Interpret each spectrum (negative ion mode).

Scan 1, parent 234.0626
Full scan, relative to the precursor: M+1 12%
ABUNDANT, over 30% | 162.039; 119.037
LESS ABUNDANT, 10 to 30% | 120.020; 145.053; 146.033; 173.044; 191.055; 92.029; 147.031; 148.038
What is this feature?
Ion C9H8N5O3-, likely [M-H]- of C9H9N5O3; structure open. It comes off at 3.0 min.

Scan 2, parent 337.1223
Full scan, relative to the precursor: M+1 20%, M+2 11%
ABUNDANT, over 30% | 164.068
LESS ABUNDANT, 10 to 30% | 46.997 [CH3S-]; 141.067 [C6H9N2O2-]; 41.998 [CNO-]; 59.016; 99.057 [C4H7N2O-]; 98.058; 103.056 [C8H7-]; 147.042 [C4H7N2O4-]; 147.057 [C8H7N2O-]
Identity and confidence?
Ion C16H21N2O4S-, likely [M-H]- of C16H22N2O4S; structure open. It comes off at 3.0 min.
Ranked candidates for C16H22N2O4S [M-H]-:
  N-acetyl-methionyl-phenylalanine, CSCCC(NC(C)=O)C(=O)NC(Cc1ccccc1)C(=O)O, p=0.44
  CSCCCC(NC=O)C(=O)NC(Cc1ccccc1)C(=O)O (in silico), p=0.06
  something else, p=0.50

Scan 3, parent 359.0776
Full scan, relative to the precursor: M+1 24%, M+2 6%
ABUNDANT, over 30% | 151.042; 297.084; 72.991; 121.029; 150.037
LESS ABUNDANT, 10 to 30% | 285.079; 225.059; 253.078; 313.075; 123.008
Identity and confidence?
Composition C18H15O8-; not identified further. This scan alone may not settle the call. Much of the strong signal is not assigned to this ion. It comes off at 3.0 min.

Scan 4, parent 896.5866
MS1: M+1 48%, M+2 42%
ABUNDANT, over 30% | 896.582
LESS ABUNDANT, 10 to 30% | 860.607 [C46H86NO13- loss of HCl]
LOW ABUNDANCE, up to 10% | 894.580; 861.621 [C46H87NO13-•]; 858.596; 894.521; 858.568 [C43H85ClNO13- loss of C3H2]; 698.541; 893.740; 893.786
Identity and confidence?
A weak lead: Hex2Cer 34:1;O2, C46H87NO13, [M+Cl]-. This ion alone may not settle the call. It comes off at 3.0 min.

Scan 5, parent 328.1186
ABUNDANT, over 30% | 176.070 [C10H10NO2-]; 162.055 [C9H8NO2-]; 266.122; 72.007; 147.045 [C9H7O2-]; 164.071 [C9H10NO2-]; 130.087 [C6H12NO2-]; 135.041; 192.069
LESS ABUNDANT, 10 to 30% | 41.997
What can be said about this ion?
Ion C18H18NO5-, likely [M-H]- of C18H19NO5; structure open. It comes off at 3.0 min.
Ranked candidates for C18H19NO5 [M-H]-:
  COc1ccc(C(C)N2CC34C=CC(O3)C(C(=O)O)C4C2=O)cc1, p=0.14
  something else, p=0.86

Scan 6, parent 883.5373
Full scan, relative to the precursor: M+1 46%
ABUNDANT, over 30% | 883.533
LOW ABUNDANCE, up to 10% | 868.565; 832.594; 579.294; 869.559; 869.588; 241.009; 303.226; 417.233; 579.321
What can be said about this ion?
Ion formula probably C47H80O13P-. It comes off at 3.1 min.

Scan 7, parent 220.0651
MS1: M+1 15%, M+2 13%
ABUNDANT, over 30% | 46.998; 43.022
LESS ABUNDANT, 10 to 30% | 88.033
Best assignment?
Composition C8H14NO4S-; not identified further. This scan alone may not settle the call. It comes off at 3.1 min.

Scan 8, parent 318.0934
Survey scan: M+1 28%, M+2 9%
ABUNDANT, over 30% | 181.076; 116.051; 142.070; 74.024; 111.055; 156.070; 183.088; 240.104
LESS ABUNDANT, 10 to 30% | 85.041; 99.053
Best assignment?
By mass alone: 116.051 C8H6N-, 85.041 C3H5N2O-, 74.024 C2H4NO2-. Tentative formulas, best first: C15H16N3O3S-, score 0.15. It comes off at 3.1 min.

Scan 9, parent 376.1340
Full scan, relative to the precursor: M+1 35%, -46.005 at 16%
ABUNDANT, over 30% | 228.175 [C16H22N-]; 46.997 [CH3S-]; 74.022; 111.057 [C5H7N2O-]; 116.053 [C5H10NS-]; 142.060; 181.074 [C9H11NO3-•]; 183.095 [C9H15N2S-]; 203.079 [C12H13NS-•]; 99.052
What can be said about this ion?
Ion formula probably C18H22N3O4S-. It comes off at 3.1 min.

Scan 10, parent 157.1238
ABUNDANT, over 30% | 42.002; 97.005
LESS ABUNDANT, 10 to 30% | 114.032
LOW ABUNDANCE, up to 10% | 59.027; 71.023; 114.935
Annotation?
Ion C9H17O2-, likely [M-H]- of C9H18O2; structure open. Much of the strong signal is not assigned to this ion. The spectrum may be mixed. It comes off at 3.1 min.

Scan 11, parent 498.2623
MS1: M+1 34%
ABUNDANT, over 30% | 301.218 [C20H29O2-]; 257.227 [C19H29-]; 300.986
LESS ABUNDANT, 10 to 30% | 78.955; 140.966; 142.969; 196.036 [C3H12NNaO5P-]; 214.048; 258.231; 301.977
Identity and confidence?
Probably LPE 18:2, C23H44NO7P, as [M+Na-2H]-. This ion alone may not settle the call. It comes off at 3.1 min.

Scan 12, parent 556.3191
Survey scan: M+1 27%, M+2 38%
ABUNDANT, over 30% | 506.321; 281.248 [C18H33O2-]
LESS ABUNDANT, 10 to 30% | 279.230
LOW ABUNDANCE, up to 10% | 507.330; 224.069
Which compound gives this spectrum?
A weak lead: LPC 18:1, C26H52NO7P, [M+Cl]-. It comes off at 3.1 min.

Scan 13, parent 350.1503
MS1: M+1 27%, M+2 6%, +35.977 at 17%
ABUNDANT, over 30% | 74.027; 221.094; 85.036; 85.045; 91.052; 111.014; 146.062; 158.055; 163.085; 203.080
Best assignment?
Ion formula probably C20H20N3O3-. Much of the strong signal is not assigned to this ion. It comes off at 3.1 min.

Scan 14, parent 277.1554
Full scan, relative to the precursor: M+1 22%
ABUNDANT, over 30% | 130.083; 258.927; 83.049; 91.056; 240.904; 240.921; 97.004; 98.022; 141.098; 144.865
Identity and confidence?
Composition C15H21N2O3-; not identified further. This scan alone may not settle the call. Much of the strong signal is not assigned to this ion. It comes off at 3.1 min.

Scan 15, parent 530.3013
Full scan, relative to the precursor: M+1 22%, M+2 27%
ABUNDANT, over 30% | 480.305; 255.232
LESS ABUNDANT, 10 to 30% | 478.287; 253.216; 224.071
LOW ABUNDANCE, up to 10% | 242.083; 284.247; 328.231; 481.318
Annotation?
Composition C24H50ClNO7P-; not identified further. It comes off at 3.1 min.

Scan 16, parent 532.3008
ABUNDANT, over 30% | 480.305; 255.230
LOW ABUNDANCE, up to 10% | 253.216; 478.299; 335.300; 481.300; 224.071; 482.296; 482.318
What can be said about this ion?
Ion formula probably C24H50ClNO7P-. What was isolated is the M+2 isotope of that ion. It comes off at 3.1 min.

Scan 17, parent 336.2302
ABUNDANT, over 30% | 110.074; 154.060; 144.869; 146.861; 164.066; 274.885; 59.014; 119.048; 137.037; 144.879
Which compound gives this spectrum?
[M-H]- of C18H31N3O3; a weak lead is 2-(dodecanoylamino)-3-(1H-imidazol-5-yl)propanoic acid, CCCCCCCCCCCC(=O)NC(Cc1cnc[nH]1)C(=O)O or something close to it. Much of the strong signal is not assigned to this ion. It comes off at 3.2 min.

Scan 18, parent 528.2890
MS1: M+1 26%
ABUNDANT, over 30% | 478.290 [C23H45NO7P- loss of CH3Cl]; 253.216 [C16H29O2-]
LESS ABUNDANT, 10 to 30% | 331.265 [C22H35O2-]
LOW ABUNDANCE, up to 10% | 224.065; 492.352; 242.077; 254.219; 476.288; 479.301; 492.330
Which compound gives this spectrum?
Probably LPC 16:1, C24H48NO7P, as [M+Cl]-. It comes off at 3.2 min.

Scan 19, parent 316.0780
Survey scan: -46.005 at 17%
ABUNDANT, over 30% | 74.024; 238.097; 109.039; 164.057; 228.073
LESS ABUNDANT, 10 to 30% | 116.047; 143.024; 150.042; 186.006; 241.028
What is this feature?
Tentative formulas, best first: C11H14N3O8-, score 0.63. Assuming C11H14N3O8-: peaks explained: 164.057 C5H10NO5-, 150.042 C4H8NO5-, 116.047 C3H6N3O2-, 74.024 C2H4NO2-. It comes off at 3.2 min.

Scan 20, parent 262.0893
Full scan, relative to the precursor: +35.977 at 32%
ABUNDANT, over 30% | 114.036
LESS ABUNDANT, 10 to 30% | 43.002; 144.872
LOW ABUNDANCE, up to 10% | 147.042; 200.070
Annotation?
Tentative formulas, best first: C14H13FNO3-, score 0.23. It comes off at 3.2 min.

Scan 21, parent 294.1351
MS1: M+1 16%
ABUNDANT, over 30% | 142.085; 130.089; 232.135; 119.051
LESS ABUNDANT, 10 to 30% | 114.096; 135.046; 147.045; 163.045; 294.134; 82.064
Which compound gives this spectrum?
Ion C15H20NO5-, likely [M-H]- of C15H21NO5; structure open. Much of the strong signal is not assigned to this ion. It comes off at 3.2 min.

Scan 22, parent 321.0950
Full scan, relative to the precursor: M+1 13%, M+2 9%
ABUNDANT, over 30% | 46.996 [CH3S-]; 148.045; 98.061 [C5H8NO-]; 187.095
LESS ABUNDANT, 10 to 30% | 181.097 [C9H13N2O2-]; 321.096 [C12H21N2O4S2- precursor]; 172.044 [C7H10NO2S-]
LOW ABUNDANCE, up to 10% | 100.041 [C4H6NO2-]; 122.064 [C4H12NOS-]; 139.088 [C7H11N2O-]
Identity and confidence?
Likely CSCCC(NC(=O)C(CCSC)NC(C)=O)C(=O)O or a close isomer (C12H22N2O4S2, [M-H]-). It comes off at 3.2 min.
Ranked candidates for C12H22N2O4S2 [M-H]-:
  CSCCC(NC(=O)C(CCSC)NC(C)=O)C(=O)O, p=0.72
  something else, p=0.28

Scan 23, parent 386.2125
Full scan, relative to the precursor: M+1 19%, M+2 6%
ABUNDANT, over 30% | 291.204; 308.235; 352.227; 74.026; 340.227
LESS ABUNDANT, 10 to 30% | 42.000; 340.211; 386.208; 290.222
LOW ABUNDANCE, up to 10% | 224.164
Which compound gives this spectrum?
Ion formula probably C18H32N3O4S-. This scan alone may not settle the call. It comes off at 3.2 min.

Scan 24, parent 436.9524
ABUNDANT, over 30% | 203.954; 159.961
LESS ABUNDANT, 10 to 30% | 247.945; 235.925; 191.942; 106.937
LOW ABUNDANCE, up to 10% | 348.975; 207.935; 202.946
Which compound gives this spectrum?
Likely inorganic or metal-containing ion. It comes off at 3.2 min.

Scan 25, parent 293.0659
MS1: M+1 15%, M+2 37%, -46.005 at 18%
ABUNDANT, over 30% | 125.047 [C4H5N4O-]
LESS ABUNDANT, 10 to 30% | 74.026 [C2H4NO2-]; 153.100
Identity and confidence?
Ion formula probably C9H14ClN4O5-. It comes off at 3.2 min.

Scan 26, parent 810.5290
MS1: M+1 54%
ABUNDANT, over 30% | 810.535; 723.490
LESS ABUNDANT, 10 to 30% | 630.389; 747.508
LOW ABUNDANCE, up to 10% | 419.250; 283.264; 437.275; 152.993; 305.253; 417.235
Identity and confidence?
Composition C44H77NO10P-; not identified further. It comes off at 3.2 min.

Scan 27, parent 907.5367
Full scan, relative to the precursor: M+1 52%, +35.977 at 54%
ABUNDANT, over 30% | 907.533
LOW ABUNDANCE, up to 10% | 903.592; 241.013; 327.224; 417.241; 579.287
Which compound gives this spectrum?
Ion formula probably C49H80O13P-. It comes off at 3.2 min.

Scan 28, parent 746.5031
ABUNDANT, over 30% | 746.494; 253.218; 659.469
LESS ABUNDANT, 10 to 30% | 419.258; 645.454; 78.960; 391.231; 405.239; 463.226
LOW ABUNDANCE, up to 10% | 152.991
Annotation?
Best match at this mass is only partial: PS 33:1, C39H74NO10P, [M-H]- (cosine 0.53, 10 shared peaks). The spectrum may be mixed. It comes off at 3.3 min.

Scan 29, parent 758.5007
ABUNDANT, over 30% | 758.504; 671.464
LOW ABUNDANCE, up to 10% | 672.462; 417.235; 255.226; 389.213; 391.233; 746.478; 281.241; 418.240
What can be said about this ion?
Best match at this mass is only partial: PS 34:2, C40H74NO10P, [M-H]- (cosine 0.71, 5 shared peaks). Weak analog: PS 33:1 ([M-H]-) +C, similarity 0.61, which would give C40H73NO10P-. It comes off at 3.3 min.

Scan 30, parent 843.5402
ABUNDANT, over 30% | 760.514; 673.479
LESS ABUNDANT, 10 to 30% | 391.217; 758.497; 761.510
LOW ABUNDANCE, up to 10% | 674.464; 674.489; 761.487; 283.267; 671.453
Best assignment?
Ion formula probably C45H80O12P-. The spectrum may be mixed. It comes off at 3.3 min.

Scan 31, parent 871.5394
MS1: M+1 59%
ABUNDANT, over 30% | 871.535 [C46H80O13P- precursor]
LOW ABUNDANCE, up to 10% | 760.522 [C41H77O10P-•]; 843.523; 241.013
Annotation?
Ion C46H80O13P-, likely [M-H]- of C46H81O13P; structure open. This scan alone may not settle the call. It comes off at 3.3 min.

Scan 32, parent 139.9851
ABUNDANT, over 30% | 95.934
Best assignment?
[M-H]- of C2H7NO2S2; best candidate, uncertain: [hydroxysulfonothioyl(methyl)amino]methane, CN(C)S(=O)(O)=S. It comes off at 3.3 min.
Ranked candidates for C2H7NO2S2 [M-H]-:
  [hydroxysulfonothioyl(methyl)amino]methane, CN(C)S(=O)(O)=S, p=0.51
  Thiotaurine, NCCS(=O)(O)=S, p=0.12
  (hydroxysulfonothioylamino)ethane, CCNS(=O)(O)=S, p=0.04
  something else, p=0.33

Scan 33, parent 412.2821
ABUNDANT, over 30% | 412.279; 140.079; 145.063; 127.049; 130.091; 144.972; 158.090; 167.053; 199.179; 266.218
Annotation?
Ion formula probably C21H38N3O5-. This scan alone may not settle the call. It comes off at 3.3 min.

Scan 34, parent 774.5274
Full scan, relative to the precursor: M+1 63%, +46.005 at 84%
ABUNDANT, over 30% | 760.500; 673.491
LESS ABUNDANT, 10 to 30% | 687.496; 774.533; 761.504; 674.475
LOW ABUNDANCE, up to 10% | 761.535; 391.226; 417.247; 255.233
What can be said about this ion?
Ion formula probably C41H77NO10P-. Much of the strong signal is not assigned to this ion. It comes off at 3.3 min.

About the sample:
Organism or sample type: Homo sapiens
Mass spectrometer: ABI Sciex 6600 TripleTOF
Run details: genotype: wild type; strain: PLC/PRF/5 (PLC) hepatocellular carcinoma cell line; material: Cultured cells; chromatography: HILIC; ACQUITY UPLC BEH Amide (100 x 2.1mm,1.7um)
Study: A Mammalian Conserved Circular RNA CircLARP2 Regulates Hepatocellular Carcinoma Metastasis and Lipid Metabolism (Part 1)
